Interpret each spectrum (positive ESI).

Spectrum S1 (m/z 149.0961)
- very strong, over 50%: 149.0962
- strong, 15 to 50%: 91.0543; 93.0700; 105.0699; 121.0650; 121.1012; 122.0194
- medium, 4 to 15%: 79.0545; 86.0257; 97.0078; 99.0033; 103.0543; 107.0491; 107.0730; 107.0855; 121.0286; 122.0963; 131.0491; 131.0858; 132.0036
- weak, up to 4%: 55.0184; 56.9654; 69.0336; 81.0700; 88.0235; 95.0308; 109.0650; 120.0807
Ion formula C10H13O+; adduct and structure open. (p = 1.00). Observed at 198 s.
Assigned peaks: 149.0962 C10H13O+ (precursor); 131.0858 C10H11+; 121.0650 C8H9O+; 109.0650 C7H9O+; 107.0855 C8H11+; 107.0491 C7H7O+; 105.0699 C8H9+; 103.0543 C8H7+; 93.0700 C7H9+; 91.0543 C7H7+; 81.0700 C6H9+; 79.0545 C6H7+; 69.0336 C4H5O+; 55.0184 C3H3O+

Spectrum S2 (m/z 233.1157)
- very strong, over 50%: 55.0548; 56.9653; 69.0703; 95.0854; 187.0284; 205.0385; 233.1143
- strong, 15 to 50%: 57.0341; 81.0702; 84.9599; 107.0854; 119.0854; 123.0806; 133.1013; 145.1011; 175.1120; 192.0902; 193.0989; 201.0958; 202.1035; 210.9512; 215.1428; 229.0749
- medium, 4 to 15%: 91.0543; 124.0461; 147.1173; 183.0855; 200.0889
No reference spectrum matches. No confident formula. By mass alone: 147.1173 C11H15+, 145.1011 C11H13+, 119.0854 C9H11+, 107.0854 C8H11+, 95.0854 C7H11+, 91.0543 C7H7+, 81.0702 C6H9+, 69.0703 C5H9+, 57.0341 C3H5O+, 55.0548 C4H7+. Often a marker: 91.0543 (benzyl or tropylium); isomers are possible. Observed at 197 s.

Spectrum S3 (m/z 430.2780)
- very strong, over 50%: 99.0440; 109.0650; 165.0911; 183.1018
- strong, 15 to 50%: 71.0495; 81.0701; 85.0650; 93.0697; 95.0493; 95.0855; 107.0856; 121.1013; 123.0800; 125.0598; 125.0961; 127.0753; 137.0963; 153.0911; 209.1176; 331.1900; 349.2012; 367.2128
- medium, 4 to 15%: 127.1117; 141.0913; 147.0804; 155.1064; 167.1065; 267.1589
C22H40NO7+; most likely C22H36O7 as [M+NH4]+. No structure assigned. A better scan would help confirm this. (p = 0.82). Observed at 198 s.
Assigned peaks: 367.2128 C20H31O6+; 349.2012 C20H29O5+; 331.1900 C20H27O4+; 267.1589 C15H23O4+; 209.1176 C12H17O3+; 183.1018 C10H15O3+; 167.1065 C10H15O2+; 165.0911 C10H13O2+; 155.1064 C9H15O2+; 153.0911 C9H13O2+; 147.0804 C10H11O+; 141.0913 C8H13O2+; 137.0963 C9H13O+; 127.1117 C8H15O+; 127.0753 C7H11O2+; 125.0961 C8H13O+; 125.0598 C7H9O2+; 123.0800 C8H11O+; 109.0650 C7H9O+; 107.0856 C8H11+; 99.0440 C5H7O2+; 95.0855 C7H11+; 95.0493 C6H7O+; 93.0697 C7H9+; 85.0650 C5H9O+; 81.0701 C6H9+; 71.0495 C4H7O+

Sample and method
Source: Homo sapiens
Mass spectrometer: Q Exactive
Preparation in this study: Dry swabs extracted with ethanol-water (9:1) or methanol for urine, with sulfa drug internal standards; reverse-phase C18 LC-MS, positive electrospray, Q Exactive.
Method: C18 positive ESI, Q Exactive
Extract: ethanol-water (9:1)
Material: anal region
Clinical group: healthy
Project: Amerindians UrbanizationGradient
Tags: feces, urine, skin, urban
Accession: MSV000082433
